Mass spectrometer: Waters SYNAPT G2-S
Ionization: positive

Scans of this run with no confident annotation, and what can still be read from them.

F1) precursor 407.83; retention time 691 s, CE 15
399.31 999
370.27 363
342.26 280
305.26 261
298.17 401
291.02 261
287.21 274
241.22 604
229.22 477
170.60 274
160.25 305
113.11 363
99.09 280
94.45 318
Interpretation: Reads as multiply charged ion. This ion alone may not settle the call. The spectrum may be mixed.

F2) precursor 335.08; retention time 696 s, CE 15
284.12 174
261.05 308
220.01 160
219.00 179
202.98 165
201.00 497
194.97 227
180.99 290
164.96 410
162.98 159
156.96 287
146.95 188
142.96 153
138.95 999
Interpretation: Tentative composition C19H15N2O2S+. The call may need more than this one scan.

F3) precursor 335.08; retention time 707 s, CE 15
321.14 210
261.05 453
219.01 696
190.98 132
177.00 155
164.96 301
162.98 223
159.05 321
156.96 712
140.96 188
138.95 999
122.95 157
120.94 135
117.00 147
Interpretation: Tentative composition C19H15N2O2S+. The call may need more than this one scan.

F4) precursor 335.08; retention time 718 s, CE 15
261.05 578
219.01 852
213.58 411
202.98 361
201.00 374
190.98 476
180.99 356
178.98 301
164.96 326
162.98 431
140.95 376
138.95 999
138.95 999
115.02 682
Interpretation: Tentative composition C19H15N2O2S+. The call may need more than this one scan.

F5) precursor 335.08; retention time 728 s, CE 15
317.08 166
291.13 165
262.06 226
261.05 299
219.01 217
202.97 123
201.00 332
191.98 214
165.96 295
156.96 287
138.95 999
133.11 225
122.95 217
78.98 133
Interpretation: Tentative composition C19H15N2O2S+. The call may need more than this one scan.

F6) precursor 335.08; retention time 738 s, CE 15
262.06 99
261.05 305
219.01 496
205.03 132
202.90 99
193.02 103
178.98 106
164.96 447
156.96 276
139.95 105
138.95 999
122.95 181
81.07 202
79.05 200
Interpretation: Tentative composition C19H15N2O2S+. The call may need more than this one scan.

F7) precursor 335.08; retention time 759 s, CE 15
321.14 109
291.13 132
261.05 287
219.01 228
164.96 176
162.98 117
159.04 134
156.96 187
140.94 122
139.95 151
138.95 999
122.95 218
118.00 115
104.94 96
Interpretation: Tentative composition C19H15N2O2S+. The call may need more than this one scan.

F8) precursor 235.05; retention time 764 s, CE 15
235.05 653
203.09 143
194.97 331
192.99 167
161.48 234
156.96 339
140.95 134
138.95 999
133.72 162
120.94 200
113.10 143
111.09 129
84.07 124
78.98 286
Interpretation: Tentative composition C11H11N2O2S+. The call may need more than this one scan.

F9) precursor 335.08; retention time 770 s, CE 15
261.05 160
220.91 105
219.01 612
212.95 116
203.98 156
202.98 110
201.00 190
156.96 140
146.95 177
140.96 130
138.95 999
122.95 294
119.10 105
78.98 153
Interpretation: Tentative composition C19H15N2O2S+. The call may need more than this one scan.

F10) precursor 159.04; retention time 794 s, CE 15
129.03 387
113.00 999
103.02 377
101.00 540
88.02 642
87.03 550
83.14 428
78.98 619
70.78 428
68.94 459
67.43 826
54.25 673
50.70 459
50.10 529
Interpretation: Tentative composition C10H7O2+. The call may need more than this one scan.

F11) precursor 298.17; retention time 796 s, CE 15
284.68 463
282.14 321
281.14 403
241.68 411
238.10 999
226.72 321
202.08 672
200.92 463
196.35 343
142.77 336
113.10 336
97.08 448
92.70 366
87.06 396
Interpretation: Tentative composition C12H28NO5S+. The call may need more than this one scan.

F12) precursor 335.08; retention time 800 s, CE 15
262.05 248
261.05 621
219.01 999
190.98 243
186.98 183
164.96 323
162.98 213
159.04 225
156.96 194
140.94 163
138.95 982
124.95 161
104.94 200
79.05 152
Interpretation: Tentative composition C19H15N2O2S+. The call may need more than this one scan.

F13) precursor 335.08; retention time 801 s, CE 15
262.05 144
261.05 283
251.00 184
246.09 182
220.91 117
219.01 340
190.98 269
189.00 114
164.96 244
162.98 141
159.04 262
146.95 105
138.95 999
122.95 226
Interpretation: Tentative composition C19H15N2O2S+. The call may need more than this one scan.

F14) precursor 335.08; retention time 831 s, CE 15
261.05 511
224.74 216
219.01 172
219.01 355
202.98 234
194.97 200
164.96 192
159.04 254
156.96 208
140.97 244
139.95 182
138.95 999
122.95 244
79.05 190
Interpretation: Tentative composition C19H15N2O2S+. The call may need more than this one scan.

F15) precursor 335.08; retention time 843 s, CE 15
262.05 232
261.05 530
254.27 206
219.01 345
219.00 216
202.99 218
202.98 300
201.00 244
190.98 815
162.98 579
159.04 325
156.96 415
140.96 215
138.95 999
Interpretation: Tentative composition C19H15N2O2S+. The call may need more than this one scan.
